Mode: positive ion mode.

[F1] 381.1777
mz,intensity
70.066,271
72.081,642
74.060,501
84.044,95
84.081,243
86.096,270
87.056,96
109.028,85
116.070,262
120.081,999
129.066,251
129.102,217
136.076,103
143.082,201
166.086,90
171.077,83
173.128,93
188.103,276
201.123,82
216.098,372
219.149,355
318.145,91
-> Tentatively Asn-Thr-Phe, CC(O)C(NC(=O)C(N)CC(N)=O)C(=O)NC(Cc1ccccc1)C(=O)O or a related isomer (C17H24N4O6, [M+H]+). This scan alone may not settle the call. Retention 1.3 min.
Ranked candidates for C17H24N4O6 [M+H]+: 0.63 Asn-Thr-Phe, CC(O)C(NC(=O)C(N)CC(N)=O)C(=O)NC(Cc1ccccc1)C(=O)O; 0.37 none of these
Peak assignments: 70.066 C4H8N+; 72.081 C4H10N+; 74.060 C3H8NO+; 84.044 C4H6NO+; 84.081 C5H10N+; 86.096 C5H12N+; 87.056 C3H7N2O+; 109.028 C6H5O2+; 116.070 C5H10NO2+; 120.081 C8H10N+; 129.066 C5H9N2O2+; 129.102 C6H13N2O+; 136.076 C8H10NO+; 143.082 C6H11N2O2+; 166.086 C9H12NO2+; 171.077 C7H11N2O3+; 173.128 C8H17N2O2+; 188.103 C7H14N3O3+; 201.123 C9H17N2O3+; 216.098 C8H14N3O4+; 219.149 C13H19N2O+; 318.145 C16H20N3O4+

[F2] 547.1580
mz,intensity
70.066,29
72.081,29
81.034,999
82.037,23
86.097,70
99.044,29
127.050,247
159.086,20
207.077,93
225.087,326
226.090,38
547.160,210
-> Small ions: 127.050 C5H7N2O2+, 86.097 C5H12N+, 81.034 C5H5O+. Retention 1.3 min.

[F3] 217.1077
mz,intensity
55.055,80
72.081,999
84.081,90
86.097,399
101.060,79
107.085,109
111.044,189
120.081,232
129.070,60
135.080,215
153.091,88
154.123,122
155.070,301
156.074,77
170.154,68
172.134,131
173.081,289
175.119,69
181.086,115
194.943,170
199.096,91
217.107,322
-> Losses from the precursor: 2 H2O to 181.086. Small ions: 120.081 C8H10N+, 107.085 C8H11+, 86.097 C5H12N+, 84.081 C5H10N+, 72.081 C4H10N+, 55.055 C4H7+. Retention 1.3 min.

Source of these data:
Source: Rattus norvegicus
Mass spectrometer: Q Exactive
This injection: material: feces
Data set: ONR RatStudy
Repository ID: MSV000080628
